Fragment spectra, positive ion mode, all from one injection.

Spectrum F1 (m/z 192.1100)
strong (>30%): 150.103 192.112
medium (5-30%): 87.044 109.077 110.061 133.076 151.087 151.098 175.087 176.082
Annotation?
Low-mass fragments fit 150.103 C8H12N3+. RT = 475 s

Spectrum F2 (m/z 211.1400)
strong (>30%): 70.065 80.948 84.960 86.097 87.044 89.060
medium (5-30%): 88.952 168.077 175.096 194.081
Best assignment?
Low-mass fragments fit 89.060 C4H9O2+, 87.044 C4H7O2+, 86.097 C5H12N+, 70.065 C4H8N+. RT = 107 s

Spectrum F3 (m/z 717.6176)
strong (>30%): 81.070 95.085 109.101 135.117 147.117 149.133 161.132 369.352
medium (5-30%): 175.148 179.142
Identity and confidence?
Formula candidates: C49H81O3+, score 0.54. The first would be C49H80O3 as [M+H]+. Under C49H81O3+: main product ions: 369.352 C27H45+, 179.142 C12H19O+, 175.148 C13H19+, 161.132 C12H17+, 149.133 C11H17+, 147.117 C11H15+, 135.117 C10H15+, 109.101 C8H13+, 95.085 C7H11+, 81.070 C6H9+. RT = 381 s

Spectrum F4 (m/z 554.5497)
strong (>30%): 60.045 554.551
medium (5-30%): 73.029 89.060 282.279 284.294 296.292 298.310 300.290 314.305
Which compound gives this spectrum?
Formula candidates: C35H72NO3+, score 0.87. The first would be C35H71NO3 as [M+H]+. Under C35H72NO3+: fragment formulas: 314.305 C19H40NO2+, 300.290 C18H38NO2+, 298.310 C19H40NO+, 284.294 C18H38NO+, 282.279 C18H36NO+, 73.029 C3H5O2+, 60.045 C2H6NO+. RT = 332 s

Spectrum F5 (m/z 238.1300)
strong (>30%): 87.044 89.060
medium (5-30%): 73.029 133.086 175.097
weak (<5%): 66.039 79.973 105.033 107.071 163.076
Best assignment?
Low-mass fragments fit 133.086 C6H13O3+, 89.060 C4H9O2+, 87.044 C4H7O2+, 73.029 C3H5O2+. RT = 182 s

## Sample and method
MS platform: Q Exactive
Method: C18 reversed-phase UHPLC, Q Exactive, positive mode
Run type: blank
Dataset: EMP 500 Metabolomics
Repository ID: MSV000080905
